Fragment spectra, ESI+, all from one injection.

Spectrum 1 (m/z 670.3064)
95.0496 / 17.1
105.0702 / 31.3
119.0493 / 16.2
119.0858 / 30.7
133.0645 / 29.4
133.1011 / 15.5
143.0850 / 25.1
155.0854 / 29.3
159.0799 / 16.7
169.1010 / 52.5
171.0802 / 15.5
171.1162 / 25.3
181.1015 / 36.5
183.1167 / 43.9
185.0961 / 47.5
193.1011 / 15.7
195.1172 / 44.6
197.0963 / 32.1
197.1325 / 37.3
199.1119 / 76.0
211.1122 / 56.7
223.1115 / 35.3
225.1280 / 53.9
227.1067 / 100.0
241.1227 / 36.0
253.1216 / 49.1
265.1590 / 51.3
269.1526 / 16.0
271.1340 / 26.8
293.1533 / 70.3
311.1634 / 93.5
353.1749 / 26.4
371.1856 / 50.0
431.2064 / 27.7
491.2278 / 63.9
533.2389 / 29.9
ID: Best ion formula, uncertain: C32H48NO14+. Energy setting: 27.5.
Peak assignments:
- m/z 95.0496 C6H7O+
- m/z 105.0702 C8H9+
- m/z 119.0493 C8H7O+
- m/z 119.0858 C9H11+
- m/z 133.0645 C9H9O+
- m/z 133.1011 C10H13+
- m/z 143.0850 C11H11+
- m/z 155.0854 C12H11+
- m/z 159.0799 C11H11O+
- m/z 169.1010 C13H13+
- m/z 171.0802 C12H11O+
- m/z 171.1162 C13H15+
- m/z 181.1015 C14H13+
- m/z 183.1167 C14H15+
- m/z 185.0961 C13H13O+
- m/z 193.1011 C15H13+
- m/z 195.1172 C15H15+
- m/z 197.0963 C14H13O+
- m/z 197.1325 C15H17+
- m/z 199.1119 C14H15O+
- m/z 211.1122 C15H15O+
- m/z 223.1115 C16H15O+
- m/z 225.1280 C16H17O+
- m/z 227.1067 C15H15O2+
- m/z 241.1227 C16H17O2+
- m/z 253.1216 C17H17O2+
- m/z 265.1590 C19H21O+
- m/z 271.1340 C17H19O3+
- m/z 293.1533 C20H21O2+
- m/z 353.1749 C22H25O4+
- m/z 371.1856 C22H27O5+
- m/z 431.2064 C24H31O7+
- m/z 491.2278 C26H35O9+
- m/z 533.2389 C28H37O10+

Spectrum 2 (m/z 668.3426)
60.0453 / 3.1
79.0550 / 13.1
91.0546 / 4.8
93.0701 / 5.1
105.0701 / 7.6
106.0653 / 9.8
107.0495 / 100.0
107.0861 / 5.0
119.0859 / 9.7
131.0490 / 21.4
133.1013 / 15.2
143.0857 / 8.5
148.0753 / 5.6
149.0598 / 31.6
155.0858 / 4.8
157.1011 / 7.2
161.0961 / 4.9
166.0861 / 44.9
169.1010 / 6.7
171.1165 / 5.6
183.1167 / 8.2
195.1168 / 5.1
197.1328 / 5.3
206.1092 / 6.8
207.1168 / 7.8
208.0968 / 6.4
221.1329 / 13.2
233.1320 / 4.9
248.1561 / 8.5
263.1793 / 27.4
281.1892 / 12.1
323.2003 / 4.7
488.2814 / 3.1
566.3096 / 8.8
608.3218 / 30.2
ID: Best ion formula, uncertain: C37H50NO10+. Class: Prenol lipids. Energy setting: 27.5.
Peak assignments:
- m/z 79.0550 C6H7+
- m/z 91.0546 C7H7+
- m/z 93.0701 C7H9+
- m/z 105.0701 C8H9+
- m/z 107.0495 C7H7O+
- m/z 107.0861 C8H11+
- m/z 119.0859 C9H11+
- m/z 131.0490 C9H7O+
- m/z 133.1013 C10H13+
- m/z 143.0857 C11H11+
- m/z 149.0598 C9H9O2+
- m/z 155.0858 C12H11+
- m/z 157.1011 C12H13+
- m/z 161.0961 C11H13O+
- m/z 166.0861 C9H12NO2+
- m/z 169.1010 C13H13+
- m/z 171.1165 C13H15+
- m/z 183.1167 C14H15+
- m/z 195.1168 C15H15+
- m/z 197.1328 C15H17+
- m/z 207.1168 C16H15+
- m/z 208.0968 C11H14NO3+
- m/z 221.1329 C17H17+
- m/z 233.1320 C18H17+
- m/z 263.1793 C20H23+
- m/z 281.1892 C20H25O+
- m/z 323.2003 C22H27O2+
- m/z 608.3218 C35H46NO8+ loss of C2H4O2

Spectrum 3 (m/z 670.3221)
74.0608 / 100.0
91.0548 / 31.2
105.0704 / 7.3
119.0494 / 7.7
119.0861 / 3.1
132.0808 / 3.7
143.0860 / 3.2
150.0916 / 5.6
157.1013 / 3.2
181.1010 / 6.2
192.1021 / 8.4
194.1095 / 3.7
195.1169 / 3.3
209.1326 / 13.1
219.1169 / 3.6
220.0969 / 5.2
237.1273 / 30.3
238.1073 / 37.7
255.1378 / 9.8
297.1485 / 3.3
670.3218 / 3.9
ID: Small ions: 150.0916 C9H12NO+, 105.0704 C8H9+, 91.0548 C7H7+. Often a marker: 91.0548 (benzyl or tropylium); isomers are possible. Energy setting: 27.5.

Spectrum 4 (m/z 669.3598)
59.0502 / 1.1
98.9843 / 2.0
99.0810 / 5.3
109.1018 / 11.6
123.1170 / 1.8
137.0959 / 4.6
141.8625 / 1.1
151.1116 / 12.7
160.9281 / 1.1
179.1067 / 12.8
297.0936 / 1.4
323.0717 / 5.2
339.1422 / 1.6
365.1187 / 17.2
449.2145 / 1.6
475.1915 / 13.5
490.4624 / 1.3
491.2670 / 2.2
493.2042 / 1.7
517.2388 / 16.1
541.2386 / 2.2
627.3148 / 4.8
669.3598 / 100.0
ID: Small ions: 151.1116 C10H15O+, 137.0959 C9H13O+, 123.1170 C9H15+, 99.0810 C6H11O+. Formula candidates: C33H53N2O12+ 0.27. Energy setting: 27.5.

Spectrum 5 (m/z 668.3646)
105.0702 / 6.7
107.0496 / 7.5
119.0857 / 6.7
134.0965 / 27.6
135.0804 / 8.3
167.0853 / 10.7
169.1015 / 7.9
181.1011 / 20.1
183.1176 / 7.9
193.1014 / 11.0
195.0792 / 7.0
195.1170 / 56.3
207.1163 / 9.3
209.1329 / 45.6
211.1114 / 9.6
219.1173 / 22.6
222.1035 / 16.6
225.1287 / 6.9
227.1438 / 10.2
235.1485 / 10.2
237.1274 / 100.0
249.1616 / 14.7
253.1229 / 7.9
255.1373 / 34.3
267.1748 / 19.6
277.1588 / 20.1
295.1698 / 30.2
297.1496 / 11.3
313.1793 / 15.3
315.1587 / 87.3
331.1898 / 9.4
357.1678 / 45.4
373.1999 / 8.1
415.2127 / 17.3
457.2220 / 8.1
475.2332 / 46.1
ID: Best ion formula, uncertain: C34H54NO12+. Energy setting: 27.5.
Peak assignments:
- m/z 105.0702 C8H9+
- m/z 107.0496 C7H7O+
- m/z 119.0857 C9H11+
- m/z 135.0804 C9H11O+
- m/z 167.0853 C13H11+
- m/z 169.1015 C13H13+
- m/z 181.1011 C14H13+
- m/z 183.1176 C14H15+
- m/z 193.1014 C15H13+
- m/z 195.1170 C15H15+
- m/z 207.1163 C16H15+
- m/z 209.1329 C16H17+
- m/z 211.1114 C15H15O+
- m/z 219.1173 C17H15+
- m/z 222.1035 C16H14O+•
- m/z 227.1438 C16H19O+
- m/z 235.1485 C18H19+
- m/z 237.1274 C17H17O+
- m/z 253.1229 C17H17O2+
- m/z 255.1373 C17H19O2+
- m/z 267.1748 C19H23O+
- m/z 277.1588 C20H21O+
- m/z 295.1698 C20H23O2+
- m/z 297.1496 C19H21O3+
- m/z 313.1793 C20H25O3+
- m/z 315.1587 C19H23O4+
- m/z 331.1898 C20H27O4+
- m/z 415.2127 C24H31O6+
- m/z 475.2332 C26H35O8+

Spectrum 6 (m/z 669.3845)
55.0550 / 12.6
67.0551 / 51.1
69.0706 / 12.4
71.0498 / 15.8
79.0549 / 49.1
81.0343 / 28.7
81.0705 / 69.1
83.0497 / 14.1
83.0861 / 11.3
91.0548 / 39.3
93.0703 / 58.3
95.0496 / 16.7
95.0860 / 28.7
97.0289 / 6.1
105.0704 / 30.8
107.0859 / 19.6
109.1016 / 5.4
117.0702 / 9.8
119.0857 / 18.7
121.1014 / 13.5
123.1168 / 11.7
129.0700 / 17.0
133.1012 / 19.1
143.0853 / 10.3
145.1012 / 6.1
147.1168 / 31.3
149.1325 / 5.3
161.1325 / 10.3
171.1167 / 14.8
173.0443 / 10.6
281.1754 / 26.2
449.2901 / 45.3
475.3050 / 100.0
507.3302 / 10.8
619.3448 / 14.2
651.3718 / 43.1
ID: Best ion formula, uncertain: C35H57O12+. Energy setting: 27.5.
Peak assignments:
- m/z 55.0550 C4H7+
- m/z 67.0551 C5H7+
- m/z 69.0706 C5H9+
- m/z 71.0498 C4H7O+
- m/z 79.0549 C6H7+
- m/z 81.0343 C5H5O+
- m/z 81.0705 C6H9+
- m/z 83.0497 C5H7O+
- m/z 83.0861 C6H11+
- m/z 91.0548 C7H7+
- m/z 93.0703 C7H9+
- m/z 95.0496 C6H7O+
- m/z 95.0860 C7H11+
- m/z 97.0289 C5H5O2+
- m/z 105.0704 C8H9+
- m/z 107.0859 C8H11+
- m/z 109.1016 C8H13+
- m/z 117.0702 C9H9+
- m/z 119.0857 C9H11+
- m/z 121.1014 C9H13+
- m/z 123.1168 C9H15+
- m/z 129.0700 C10H9+
- m/z 133.1012 C10H13+
- m/z 143.0853 C11H11+
- m/z 145.1012 C11H13+
- m/z 147.1168 C11H15+
- m/z 149.1325 C11H17+
- m/z 161.1325 C12H17+
- m/z 171.1167 C13H15+
- m/z 173.0443 C7H9O5+
- m/z 281.1754 C16H25O4+
- m/z 449.2901 C26H41O6+
- m/z 475.3050 C28H43O6+

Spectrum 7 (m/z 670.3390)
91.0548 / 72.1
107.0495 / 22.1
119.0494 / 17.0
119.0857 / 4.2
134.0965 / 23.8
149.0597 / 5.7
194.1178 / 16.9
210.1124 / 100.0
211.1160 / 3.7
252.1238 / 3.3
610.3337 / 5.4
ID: Best ion formula, uncertain: C41H44N5O4+. Energy setting: 27.5.
Peak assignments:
- m/z 91.0548 C7H7+
- m/z 107.0495 C7H7O+
- m/z 119.0494 C8H7O+
- m/z 119.0857 C9H11+
- m/z 134.0965 C9H12N+
- m/z 149.0597 C9H9O2+
- m/z 194.1178 C11H16NO2+
- m/z 210.1124 C11H16NO3+

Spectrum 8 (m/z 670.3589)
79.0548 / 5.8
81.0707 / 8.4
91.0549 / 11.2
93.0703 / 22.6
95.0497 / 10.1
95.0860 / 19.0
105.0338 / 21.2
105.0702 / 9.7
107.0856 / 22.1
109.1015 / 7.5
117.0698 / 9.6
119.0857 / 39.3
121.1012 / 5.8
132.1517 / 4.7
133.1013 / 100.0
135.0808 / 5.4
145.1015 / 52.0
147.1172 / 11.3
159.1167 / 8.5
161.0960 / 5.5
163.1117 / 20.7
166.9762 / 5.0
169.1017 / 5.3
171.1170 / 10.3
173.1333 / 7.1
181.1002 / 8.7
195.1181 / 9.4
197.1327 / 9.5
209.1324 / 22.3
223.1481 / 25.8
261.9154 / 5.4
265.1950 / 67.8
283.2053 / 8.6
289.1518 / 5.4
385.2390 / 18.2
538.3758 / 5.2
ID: Best ion formula, uncertain: C37H52NO10+. Energy setting: 27.5.
Peak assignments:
- m/z 79.0548 C6H7+
- m/z 81.0707 C6H9+
- m/z 91.0549 C7H7+
- m/z 93.0703 C7H9+
- m/z 95.0497 C6H7O+
- m/z 95.0860 C7H11+
- m/z 105.0338 C7H5O+
- m/z 105.0702 C8H9+
- m/z 107.0856 C8H11+
- m/z 109.1015 C8H13+
- m/z 117.0698 C9H9+
- m/z 119.0857 C9H11+
- m/z 121.1012 C9H13+
- m/z 133.1013 C10H13+
- m/z 135.0808 C9H11O+
- m/z 145.1015 C11H13+
- m/z 147.1172 C11H15+
- m/z 159.1167 C12H15+
- m/z 161.0960 C11H13O+
- m/z 163.1117 C11H15O+
- m/z 169.1017 C13H13+
- m/z 171.1170 C13H15+
- m/z 173.1333 C13H17+
- m/z 197.1327 C15H17+
- m/z 209.1324 C16H17+
- m/z 223.1481 C17H19+
- m/z 265.1950 C20H25+
- m/z 283.2053 C20H27O+

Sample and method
Organism listed for the study: Taxus wallichiana var. chinensis
MS platform: Q Exactive
Data set: Reference metabolome of Taxus wallichiana var. chinensis, several tissues, redundant spectra removed
